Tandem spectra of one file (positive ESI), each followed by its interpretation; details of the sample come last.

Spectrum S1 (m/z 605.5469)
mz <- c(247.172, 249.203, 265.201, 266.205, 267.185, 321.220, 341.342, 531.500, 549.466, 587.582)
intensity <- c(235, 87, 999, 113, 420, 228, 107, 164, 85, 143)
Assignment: Best ion formula, uncertain: C39H73O4+. A better scan would help confirm this. Retention time: 55.6 min.

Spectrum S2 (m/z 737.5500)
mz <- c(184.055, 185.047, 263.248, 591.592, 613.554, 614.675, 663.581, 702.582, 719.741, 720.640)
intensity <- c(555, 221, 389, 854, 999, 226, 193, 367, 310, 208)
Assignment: A weak lead: SM 37:5;O2, C42H77N2O6P, [M+H]+. A better scan would help confirm this. Retention time: 55.6 min.

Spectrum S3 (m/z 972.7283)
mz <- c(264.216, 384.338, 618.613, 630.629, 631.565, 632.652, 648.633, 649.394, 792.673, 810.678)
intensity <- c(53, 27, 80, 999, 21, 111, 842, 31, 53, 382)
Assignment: Likely the lipid Hex2Cer 42:2;O2 (C54H101NO13, [M+H]+). Retention time: 55.7 min.
Peak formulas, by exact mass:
264.216 = C13H30NO4+
618.613 = C41H80NO2+
810.678 = C48H92NO8+ (loss of C6H10O5)

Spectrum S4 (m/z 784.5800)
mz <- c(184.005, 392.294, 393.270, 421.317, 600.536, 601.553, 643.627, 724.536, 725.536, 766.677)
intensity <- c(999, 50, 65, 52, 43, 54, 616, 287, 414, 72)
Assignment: Best ion formula, uncertain: C44H83NO8P+. A better scan would help confirm this. Retention time: 55.9 min.
Peak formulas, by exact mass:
392.294 = C27H38NO+
601.553 = C40H73O3+ (loss of C4H10NO5P)
643.627 = C43H81NO2+•
724.536 = C42H77O7P+•
725.536 = C41H76NO7P+•

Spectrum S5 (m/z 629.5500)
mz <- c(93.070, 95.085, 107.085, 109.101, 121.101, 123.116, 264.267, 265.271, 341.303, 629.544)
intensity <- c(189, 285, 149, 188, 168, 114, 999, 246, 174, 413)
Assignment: Small ions: 123.116 C9H15+, 121.101 C9H13+, 109.101 C8H13+, 107.085 C8H11+, 95.085 C7H11+, 93.070 C7H9+. Retention time: 56.0 min.

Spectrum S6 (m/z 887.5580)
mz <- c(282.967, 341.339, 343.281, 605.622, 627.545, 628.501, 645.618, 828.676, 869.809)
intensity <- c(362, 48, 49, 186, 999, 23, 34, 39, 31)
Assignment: C47H84O13P+; most likely C47H83O13P as [M+H]+. No structure assigned. A better scan would help confirm this. Retention time: 56.0 min.
Peak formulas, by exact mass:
282.967 = C3H8O13P+
341.339 = C22H45O2+
343.281 = C20H39O4+
605.622 = C41H81O2+

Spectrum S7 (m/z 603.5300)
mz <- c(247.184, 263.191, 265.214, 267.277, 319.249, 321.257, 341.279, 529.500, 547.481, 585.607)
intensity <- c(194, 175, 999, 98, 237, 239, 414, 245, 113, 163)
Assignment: Best ion formula, uncertain: C39H71O4+. Retention time: 56.1 min.

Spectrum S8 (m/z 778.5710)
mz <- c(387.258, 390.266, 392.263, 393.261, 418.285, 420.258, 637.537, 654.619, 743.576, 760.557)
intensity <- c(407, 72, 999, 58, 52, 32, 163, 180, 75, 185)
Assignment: Best ion formula, uncertain: C45H81NO7P+. A better scan would help confirm this. Retention time: 56.1 min.

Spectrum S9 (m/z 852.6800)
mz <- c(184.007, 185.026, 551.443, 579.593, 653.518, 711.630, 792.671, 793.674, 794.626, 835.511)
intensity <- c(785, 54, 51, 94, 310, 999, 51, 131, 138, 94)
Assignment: Best ion formula, uncertain: C50H95NO7P+. A better scan would help confirm this. Retention time: 56.3 min.
Peak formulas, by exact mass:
551.443 = C30H64O6P+
711.630 = C47H83O4+ (loss of C3H12NO3P)

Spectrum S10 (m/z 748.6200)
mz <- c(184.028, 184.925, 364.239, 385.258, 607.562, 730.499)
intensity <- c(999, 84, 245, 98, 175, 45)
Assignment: Best ion formula, uncertain: C42H87NO7P+. Likely class: Glycerophospholipids. A better scan would help confirm this. Retention time: 56.3 min.
Peak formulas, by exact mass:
184.028 = C8H9O3P+•
607.562 = C39H75O4+ (loss of C3H12NO3P)

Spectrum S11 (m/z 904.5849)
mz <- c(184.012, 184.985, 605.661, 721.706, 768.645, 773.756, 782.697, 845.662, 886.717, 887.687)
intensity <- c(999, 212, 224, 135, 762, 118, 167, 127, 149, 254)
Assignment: Best ion formula, uncertain: C47H87NO13P+. Retention time: 56.5 min.

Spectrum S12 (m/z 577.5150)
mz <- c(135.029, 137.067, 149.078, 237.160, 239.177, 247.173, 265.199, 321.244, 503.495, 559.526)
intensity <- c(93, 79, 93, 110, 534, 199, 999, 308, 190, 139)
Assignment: The ion is C37H69O4+. A better scan would help confirm this. Retention time: 56.6 min.

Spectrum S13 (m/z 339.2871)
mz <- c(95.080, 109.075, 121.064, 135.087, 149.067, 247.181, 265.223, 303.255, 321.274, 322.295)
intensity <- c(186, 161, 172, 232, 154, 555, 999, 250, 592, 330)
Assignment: Best ion formula, uncertain: C21H39O3+. Some main peaks are unassigned, so the spectrum may be mixed. Retention time: 56.6 min.

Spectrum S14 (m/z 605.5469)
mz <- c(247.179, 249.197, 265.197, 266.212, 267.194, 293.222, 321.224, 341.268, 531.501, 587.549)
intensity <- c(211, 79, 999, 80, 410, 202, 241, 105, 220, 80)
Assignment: The ion is C39H73O4+. A better scan would help confirm this. Retention time: 56.6 min.

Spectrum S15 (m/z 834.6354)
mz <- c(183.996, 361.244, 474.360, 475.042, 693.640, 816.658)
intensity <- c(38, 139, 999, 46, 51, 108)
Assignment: Best ion formula, uncertain: C49H89NO7P+. A better scan would help confirm this. Retention time: 56.6 min.

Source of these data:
Organism or sample type: Homo sapiens
Mass spectrometer: LTQ Orbitrap Velos
Preparation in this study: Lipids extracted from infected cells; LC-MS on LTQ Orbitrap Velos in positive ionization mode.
Material: cells
Method: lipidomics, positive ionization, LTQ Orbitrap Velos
Strain: 2B4
Treatment: mock infection
Dose: MOI 5
Time: 36 h post-infection
Project: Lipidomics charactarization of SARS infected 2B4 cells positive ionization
Keywords: proteomics
MassIVE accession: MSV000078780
